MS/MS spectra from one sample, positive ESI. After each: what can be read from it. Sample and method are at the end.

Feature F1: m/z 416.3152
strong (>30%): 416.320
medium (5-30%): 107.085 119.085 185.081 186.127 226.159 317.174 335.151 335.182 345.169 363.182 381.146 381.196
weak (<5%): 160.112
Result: Low-mass fragments fit 160.112 C11H14N+, 119.085 C9H11+, 107.085 C8H11+. No confident formula. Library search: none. Elutes at 6.3 min.

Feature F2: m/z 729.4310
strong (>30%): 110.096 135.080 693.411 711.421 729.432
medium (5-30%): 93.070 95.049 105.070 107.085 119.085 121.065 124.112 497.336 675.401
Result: Low-mass fragments fit 135.080 C9H11O+, 124.112 C8H14N+, 121.065 C8H9O+, 119.085 C9H11+, 110.096 C7H12N+, 107.085 C8H11+, 105.070 C8H9+, 95.049 C6H7O+, 93.070 C7H9+. No confident formula. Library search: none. Elutes at 6.3 min.

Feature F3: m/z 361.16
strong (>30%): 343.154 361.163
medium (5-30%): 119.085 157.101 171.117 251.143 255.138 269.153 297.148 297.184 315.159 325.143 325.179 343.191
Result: Reads as calcium adduct ion (CaC15H31NO4S+). Estimated probability 0.56. Elutes at 6.3 min.

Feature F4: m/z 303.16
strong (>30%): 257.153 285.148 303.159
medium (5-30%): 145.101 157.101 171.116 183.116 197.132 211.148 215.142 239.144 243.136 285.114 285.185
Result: Low-mass fragments fit 171.116 C13H15+, 157.101 C12H13+. No confident formula. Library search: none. Elutes at 6.3 min.

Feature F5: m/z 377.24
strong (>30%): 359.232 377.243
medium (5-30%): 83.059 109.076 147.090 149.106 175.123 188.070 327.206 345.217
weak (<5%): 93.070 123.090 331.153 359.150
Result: Low-mass fragments fit 109.076 C6H9N2+, 93.070 C7H9+. No confident formula. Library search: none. Elutes at 6.4 min.

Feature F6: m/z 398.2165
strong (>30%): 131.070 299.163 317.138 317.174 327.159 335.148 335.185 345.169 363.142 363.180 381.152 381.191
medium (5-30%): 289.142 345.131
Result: Low-mass fragments fit 131.070 C6H11O3+. No confident formula. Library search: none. Elutes at 6.4 min.

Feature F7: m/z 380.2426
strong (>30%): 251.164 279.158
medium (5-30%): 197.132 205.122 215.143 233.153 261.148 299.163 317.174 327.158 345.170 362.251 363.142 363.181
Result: No confident formula. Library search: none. Elutes at 6.4 min.

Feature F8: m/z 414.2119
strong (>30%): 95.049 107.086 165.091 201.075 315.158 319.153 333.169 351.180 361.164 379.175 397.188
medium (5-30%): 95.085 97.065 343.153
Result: Low-mass fragments fit 107.086 C8H11+, 97.065 C6H9O+, 95.085 C7H11+, 95.049 C6H7O+. No confident formula. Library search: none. Elutes at 6.4 min.

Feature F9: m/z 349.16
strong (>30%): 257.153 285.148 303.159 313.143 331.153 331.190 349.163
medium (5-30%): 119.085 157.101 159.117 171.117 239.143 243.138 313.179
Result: Reads as calcium adduct ion (CaC14H31NO4S+). Estimated probability 0.56. Elutes at 6.4 min.

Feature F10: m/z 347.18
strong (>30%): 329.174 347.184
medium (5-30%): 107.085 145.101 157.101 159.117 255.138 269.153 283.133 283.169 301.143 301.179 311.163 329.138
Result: Reads as calcium adduct ion (CaC15H33NO3S+). Estimated probability 0.51. Elutes at 6.5 min.

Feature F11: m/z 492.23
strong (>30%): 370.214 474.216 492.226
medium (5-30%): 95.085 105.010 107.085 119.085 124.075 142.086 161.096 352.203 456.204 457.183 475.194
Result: Low-mass fragments fit 142.086 C7H12NO2+, 124.075 C7H10NO+, 119.085 C9H11+, 107.085 C8H11+, 95.085 C7H11+. No confident formula. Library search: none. Elutes at 6.5 min.

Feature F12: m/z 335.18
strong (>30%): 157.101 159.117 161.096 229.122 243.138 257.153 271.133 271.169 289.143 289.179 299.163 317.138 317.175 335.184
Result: Reads as calcium adduct ion (CaC14H33NO3S+). Estimated probability 0.58. Elutes at 6.6 min.

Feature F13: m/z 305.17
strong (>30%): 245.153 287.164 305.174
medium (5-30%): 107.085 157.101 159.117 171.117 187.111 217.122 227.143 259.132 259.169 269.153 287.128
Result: Reads as calcium adduct ion (CaC13H31NO2S+). Estimated probability 0.53. Elutes at 6.6 min.

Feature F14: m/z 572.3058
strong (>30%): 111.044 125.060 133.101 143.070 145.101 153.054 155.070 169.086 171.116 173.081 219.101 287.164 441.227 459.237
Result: Low-mass fragments fit 171.116 C13H15+, 155.070 C8H11O3+, 153.054 C8H9O3+, 143.070 C7H11O3+, 125.060 C7H9O2+, 111.044 C6H7O2+. No confident formula. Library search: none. Elutes at 6.6 min.

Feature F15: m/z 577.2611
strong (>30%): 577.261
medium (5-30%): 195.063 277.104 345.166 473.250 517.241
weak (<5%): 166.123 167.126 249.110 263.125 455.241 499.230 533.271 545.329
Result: Low-mass fragments fit 166.123 C10H16NO+. No confident formula. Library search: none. Elutes at 6.6 min.

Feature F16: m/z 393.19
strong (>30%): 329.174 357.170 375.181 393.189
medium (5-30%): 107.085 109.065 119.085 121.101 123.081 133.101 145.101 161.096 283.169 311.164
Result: Low-mass fragments fit 123.081 C8H11O+, 121.101 C9H13+, 119.085 C9H11+, 109.065 C7H9O+, 107.085 C8H11+. No confident formula. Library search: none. Elutes at 6.6 min.

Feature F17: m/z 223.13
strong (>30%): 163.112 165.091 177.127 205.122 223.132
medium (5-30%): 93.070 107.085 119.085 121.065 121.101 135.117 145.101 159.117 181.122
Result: No confident formula. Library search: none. Elutes at 6.7 min.

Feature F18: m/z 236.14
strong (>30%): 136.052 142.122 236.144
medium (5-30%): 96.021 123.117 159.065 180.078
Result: Low-mass fragments fit 142.122 C8H16NO+, 123.117 C9H15+. No confident formula. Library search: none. Elutes at 6.7 min.

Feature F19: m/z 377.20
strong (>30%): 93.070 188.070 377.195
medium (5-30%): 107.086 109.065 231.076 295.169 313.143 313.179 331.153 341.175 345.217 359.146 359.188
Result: Low-mass fragments fit 109.065 C7H9O+, 107.086 C8H11+, 93.070 C7H9+. No confident formula. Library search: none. Elutes at 6.7 min.

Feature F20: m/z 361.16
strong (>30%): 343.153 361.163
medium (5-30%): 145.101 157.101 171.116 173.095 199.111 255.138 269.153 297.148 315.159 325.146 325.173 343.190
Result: Reads as calcium adduct ion (CaC15H31NO4S+). Estimated probability 0.56. Elutes at 6.7 min.

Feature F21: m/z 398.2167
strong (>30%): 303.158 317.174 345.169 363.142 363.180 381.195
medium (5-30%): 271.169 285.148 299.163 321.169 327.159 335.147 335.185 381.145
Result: No confident formula. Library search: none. Elutes at 6.7 min.

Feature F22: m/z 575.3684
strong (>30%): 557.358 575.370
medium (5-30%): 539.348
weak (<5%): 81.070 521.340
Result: Low-mass fragments fit 81.070 C6H9+. No confident formula. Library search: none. Elutes at 6.8 min.

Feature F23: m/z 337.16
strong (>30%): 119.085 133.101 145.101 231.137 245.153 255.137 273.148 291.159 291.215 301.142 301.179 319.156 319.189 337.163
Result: Reads as calcium adduct ion (CaC13H31NO4S+). Estimated probability 0.57. Elutes at 6.8 min.

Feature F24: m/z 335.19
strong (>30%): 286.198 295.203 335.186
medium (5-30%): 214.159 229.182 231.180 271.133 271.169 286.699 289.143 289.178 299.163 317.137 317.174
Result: No confident formula. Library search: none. Elutes at 6.8 min.

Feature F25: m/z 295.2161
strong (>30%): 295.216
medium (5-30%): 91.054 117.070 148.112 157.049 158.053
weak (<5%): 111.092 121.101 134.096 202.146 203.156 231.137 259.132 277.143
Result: The ion at 148.112 would be the monomer if this is a proton-bound dimer. Low-mass fragments fit 148.112 C10H14N+, 134.096 C9H12N+, 121.101 C9H13+, 117.070 C9H9+, 111.092 C6H11N2+, 91.054 C7H7+. Possible markers: 91.054 (benzyl or tropylium). No confident formula. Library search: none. Elutes at 6.8 min.

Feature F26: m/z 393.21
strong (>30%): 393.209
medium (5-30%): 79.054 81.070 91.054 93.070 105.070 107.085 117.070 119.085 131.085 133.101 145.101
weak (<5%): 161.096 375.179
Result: Low-mass fragments fit 131.085 C10H11+, 119.085 C9H11+, 117.070 C9H9+, 107.085 C8H11+, 105.070 C8H9+, 93.070 C7H9+, 91.054 C7H7+, 81.070 C6H9+, 79.054 C6H7+. Possible markers: 91.054 (benzyl or tropylium). No confident formula. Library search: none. Elutes at 6.8 min.

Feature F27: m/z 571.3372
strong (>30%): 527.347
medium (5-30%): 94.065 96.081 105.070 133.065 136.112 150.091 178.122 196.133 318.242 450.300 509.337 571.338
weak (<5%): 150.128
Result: Low-mass fragments fit 150.091 C9H12NO+, 136.112 C9H14N+, 105.070 C8H9+, 96.081 C6H10N+, 94.065 C6H8N+. No confident formula. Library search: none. Elutes at 6.8 min.

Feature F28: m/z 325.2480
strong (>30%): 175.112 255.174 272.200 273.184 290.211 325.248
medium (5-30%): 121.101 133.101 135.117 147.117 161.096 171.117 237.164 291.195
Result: Low-mass fragments fit 147.117 C11H15+, 135.117 C10H15+, 121.101 C9H13+. No confident formula. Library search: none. Elutes at 6.8 min.

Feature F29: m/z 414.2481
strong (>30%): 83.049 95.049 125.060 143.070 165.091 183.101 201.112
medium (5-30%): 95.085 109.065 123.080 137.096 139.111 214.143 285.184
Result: Low-mass fragments fit 143.070 C7H11O3+, 139.111 C9H15O+, 137.096 C9H13O+, 125.060 C7H9O2+, 123.080 C8H11O+, 109.065 C7H9O+, 95.085 C7H11+, 95.049 C6H7O+, 83.049 C5H7O+. No confident formula. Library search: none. Elutes at 6.9 min.
